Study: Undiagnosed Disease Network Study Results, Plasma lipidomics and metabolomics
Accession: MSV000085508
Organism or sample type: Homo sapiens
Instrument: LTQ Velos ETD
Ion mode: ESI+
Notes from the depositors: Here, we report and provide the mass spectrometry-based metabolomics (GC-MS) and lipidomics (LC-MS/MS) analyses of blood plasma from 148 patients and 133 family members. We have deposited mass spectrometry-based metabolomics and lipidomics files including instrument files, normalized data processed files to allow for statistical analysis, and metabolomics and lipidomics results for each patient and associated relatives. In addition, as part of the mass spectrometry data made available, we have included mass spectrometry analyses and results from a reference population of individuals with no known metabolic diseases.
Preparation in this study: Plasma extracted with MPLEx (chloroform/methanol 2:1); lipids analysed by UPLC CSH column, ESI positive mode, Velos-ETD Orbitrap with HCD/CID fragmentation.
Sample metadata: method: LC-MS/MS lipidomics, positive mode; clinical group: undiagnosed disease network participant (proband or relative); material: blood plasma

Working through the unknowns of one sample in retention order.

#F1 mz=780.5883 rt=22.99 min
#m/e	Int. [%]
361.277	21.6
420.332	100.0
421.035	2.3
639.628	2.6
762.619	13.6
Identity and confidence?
Tentative composition C45H83NO7P+.

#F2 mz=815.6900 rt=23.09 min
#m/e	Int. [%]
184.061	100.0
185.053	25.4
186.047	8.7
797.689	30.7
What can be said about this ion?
Tentative composition C47H94N2O6P+. What was isolated is the M+2 isotope of that ion.

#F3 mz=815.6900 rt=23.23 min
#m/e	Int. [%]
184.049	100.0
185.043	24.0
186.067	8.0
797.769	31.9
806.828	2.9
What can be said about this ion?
Tentatively the lipid SM 42:2;O2 (C47H93N2O6P, [M+H]+). What was isolated is the M+2 isotope of that ion.

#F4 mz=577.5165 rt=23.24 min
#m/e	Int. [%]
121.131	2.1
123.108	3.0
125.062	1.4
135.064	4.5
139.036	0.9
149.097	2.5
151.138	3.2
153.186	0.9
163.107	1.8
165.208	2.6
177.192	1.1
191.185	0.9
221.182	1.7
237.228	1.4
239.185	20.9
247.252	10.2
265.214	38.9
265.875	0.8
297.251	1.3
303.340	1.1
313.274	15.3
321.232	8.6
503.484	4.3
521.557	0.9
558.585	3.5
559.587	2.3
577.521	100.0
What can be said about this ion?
Composition C37H69O4+; not identified further. This scan alone may not settle the call.

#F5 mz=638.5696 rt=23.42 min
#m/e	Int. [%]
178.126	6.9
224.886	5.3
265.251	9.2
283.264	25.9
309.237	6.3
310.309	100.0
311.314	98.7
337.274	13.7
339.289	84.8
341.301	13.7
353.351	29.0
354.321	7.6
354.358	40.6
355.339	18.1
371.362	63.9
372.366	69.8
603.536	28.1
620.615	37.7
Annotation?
Tentative composition C39H76NO5+.

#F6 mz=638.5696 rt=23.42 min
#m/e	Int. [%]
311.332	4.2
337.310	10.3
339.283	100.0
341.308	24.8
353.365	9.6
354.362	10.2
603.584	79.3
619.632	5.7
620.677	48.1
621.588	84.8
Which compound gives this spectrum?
Tentative composition C39H76NO5+. This scan alone may not settle the call. Some main peaks are unassigned, so the spectrum may be mixed.

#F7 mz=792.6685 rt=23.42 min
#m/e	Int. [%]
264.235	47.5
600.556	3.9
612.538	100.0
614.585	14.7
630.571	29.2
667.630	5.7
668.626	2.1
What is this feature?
Composition C48H90NO7+; not identified further. This scan alone may not settle the call.

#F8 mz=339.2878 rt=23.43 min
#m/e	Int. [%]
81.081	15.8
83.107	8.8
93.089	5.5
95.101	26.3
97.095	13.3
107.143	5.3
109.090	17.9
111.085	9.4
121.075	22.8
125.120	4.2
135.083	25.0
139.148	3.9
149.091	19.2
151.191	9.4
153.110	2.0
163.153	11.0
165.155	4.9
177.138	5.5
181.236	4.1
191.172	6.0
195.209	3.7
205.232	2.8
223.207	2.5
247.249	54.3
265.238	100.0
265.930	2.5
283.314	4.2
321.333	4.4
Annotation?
Tentative composition C21H39O3+. This scan alone may not settle the call. Some main peaks are unassigned, so the spectrum may be mixed.

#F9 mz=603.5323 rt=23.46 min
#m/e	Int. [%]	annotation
93.069	5.7	C7H9+
95.085	35.4	C7H11+
97.101	18.3	C7H13+
107.085	6.0	C8H11+
109.101	26.5	C8H13+
111.080	2.8	C7H11O+
111.117	8.4	C8H15+
121.101	20.8	C9H13+
123.117	12.7	C9H15+
125.132	2.0	C9H17+
135.117	21.1	C10H15+
137.132	6.6	C10H17+
139.111	3.2	C9H15O+
149.132	11.3	C11H17+
151.148	4.8	C11H19+
161.132	1.7	C12H17+
163.148	5.5	C12H19+
165.163	3.7	C12H21+
177.164	2.2	C13H21+
224.237	3.3
236.237	29.7
237.240	9.5
245.226	2.6	C18H29+
247.242	10.4	C18H31+
254.247	5.2
255.252	1.9
263.237	8.3	C18H31O+
264.268	12.8
265.253	21.3	C18H33O+
267.268	2.2	C18H35O+
282.279	2.2
339.289	3.0	C21H39O3+
341.304	2.0	C21H41O3+
584.577	3.8
585.579	1.9
603.534	100.0	C39H71O4+ precursor
Which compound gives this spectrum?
C39H71O4+; most likely C39H72O5 as [M+H-H2O]+. No structure assigned. Class: Glycerolipids.

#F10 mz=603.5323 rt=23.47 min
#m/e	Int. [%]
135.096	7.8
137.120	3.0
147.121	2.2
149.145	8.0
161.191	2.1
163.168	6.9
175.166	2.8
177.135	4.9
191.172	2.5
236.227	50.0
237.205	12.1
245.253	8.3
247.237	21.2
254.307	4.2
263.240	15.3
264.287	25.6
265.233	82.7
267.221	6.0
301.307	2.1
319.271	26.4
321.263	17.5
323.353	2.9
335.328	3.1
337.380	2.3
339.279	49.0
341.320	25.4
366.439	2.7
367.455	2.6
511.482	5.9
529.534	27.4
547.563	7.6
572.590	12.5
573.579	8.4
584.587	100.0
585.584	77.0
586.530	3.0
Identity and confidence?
Composition C39H71O4+; not identified further. This scan alone may not settle the call. Some main peaks are unassigned, so the spectrum may be mixed.

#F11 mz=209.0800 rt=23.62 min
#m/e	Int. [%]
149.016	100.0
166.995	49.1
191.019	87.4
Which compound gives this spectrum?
Composition C11H13O4+; not identified further. This scan alone may not settle the call. Some main peaks are unassigned, so the spectrum may be mixed.

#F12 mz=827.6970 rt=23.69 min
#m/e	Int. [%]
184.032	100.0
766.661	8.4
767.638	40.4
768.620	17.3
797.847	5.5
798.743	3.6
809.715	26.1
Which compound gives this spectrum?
Tentative composition C48H96N2O6P+.

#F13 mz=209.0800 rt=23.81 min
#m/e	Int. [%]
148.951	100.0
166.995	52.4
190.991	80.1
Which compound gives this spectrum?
Composition C11H13O4+; not identified further. This scan alone may not settle the call. Some main peaks are unassigned, so the spectrum may be mixed.

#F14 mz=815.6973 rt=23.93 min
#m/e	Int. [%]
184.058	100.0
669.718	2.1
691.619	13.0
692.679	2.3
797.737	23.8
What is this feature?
Composition C47H96N2O6P+; not identified further. This scan alone may not settle the call. Some main peaks are unassigned, so the spectrum may be mixed.

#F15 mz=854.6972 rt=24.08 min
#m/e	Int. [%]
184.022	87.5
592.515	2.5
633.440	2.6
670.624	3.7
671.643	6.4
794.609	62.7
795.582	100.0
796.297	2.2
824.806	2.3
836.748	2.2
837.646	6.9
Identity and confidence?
Tentative composition C50H97NO7P+. This scan alone may not settle the call. Some main peaks are unassigned, so the spectrum may be mixed.
